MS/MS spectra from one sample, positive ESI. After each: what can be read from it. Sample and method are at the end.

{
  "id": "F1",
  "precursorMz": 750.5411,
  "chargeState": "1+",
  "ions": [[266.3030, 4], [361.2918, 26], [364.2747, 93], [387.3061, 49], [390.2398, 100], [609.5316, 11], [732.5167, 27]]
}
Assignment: Ion formula probably C43H77NO7P+. Likely class: Glycerophospholipids. This scan alone may not settle the call. (p = 0.77). tR 1204 s.
Annotated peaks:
- 387.3061 C29H39+
- 390.2398 C19H37NO5P+

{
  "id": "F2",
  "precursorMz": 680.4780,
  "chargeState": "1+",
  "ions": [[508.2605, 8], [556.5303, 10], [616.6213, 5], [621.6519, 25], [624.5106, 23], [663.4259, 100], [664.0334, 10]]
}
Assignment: Ion formula probably C42H67NO4P+. Another ion of the same compound would help confirm this. Some main peaks are unassigned, so the spectrum may be mixed. tR 1252 s.

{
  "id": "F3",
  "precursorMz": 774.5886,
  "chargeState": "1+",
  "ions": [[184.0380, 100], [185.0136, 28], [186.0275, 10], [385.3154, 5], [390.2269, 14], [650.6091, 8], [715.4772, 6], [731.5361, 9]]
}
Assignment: Ion formula probably C46H80NO8+. This scan alone may not settle the call. tR 1187 s.

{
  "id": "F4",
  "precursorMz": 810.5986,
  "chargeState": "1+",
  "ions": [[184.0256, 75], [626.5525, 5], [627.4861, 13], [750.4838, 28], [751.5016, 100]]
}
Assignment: Ion formula probably C46H85NO8P+. Some main peaks are unassigned, so the spectrum may be mixed. tR 1243 s.

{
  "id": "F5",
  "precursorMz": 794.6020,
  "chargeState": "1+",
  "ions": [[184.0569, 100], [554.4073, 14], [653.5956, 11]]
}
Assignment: Ion formula probably C46H85NO7P+. This scan alone may not settle the call. tR 1248 s.

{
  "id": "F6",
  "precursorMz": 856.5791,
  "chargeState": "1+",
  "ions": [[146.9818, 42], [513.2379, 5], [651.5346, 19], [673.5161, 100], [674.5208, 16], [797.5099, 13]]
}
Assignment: A weak lead: PC 40:6, C48H84NO8P, [M+Na]+. (p = 0.61). tR 1200 s.
Annotated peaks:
- 146.9818 C2H5NaO4P+
- 513.2379 C27H39NaO6P+
- 797.5099 C45H75NaO8P+ (loss of C3H9N)

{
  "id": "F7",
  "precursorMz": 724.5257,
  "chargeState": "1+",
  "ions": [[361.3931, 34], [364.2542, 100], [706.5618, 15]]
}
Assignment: Ion formula probably C41H75NO7P+. tR 1196 s.

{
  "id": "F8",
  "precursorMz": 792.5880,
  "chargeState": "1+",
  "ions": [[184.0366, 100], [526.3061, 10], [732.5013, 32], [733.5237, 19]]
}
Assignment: A weak lead: PC 38:4, C46H84NO8P, [M+H-H2O]+. This scan alone may not settle the call. (p = 0.67). tR 1180 s.
Annotated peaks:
- 184.0366 C4H11NO5P+

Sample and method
Source: Homo sapiens
Sample: method: LC-MS positive mode, Orbitrap Velos, CSH column; extract: modified Folch chloroform/methanol; material: plasma
Study: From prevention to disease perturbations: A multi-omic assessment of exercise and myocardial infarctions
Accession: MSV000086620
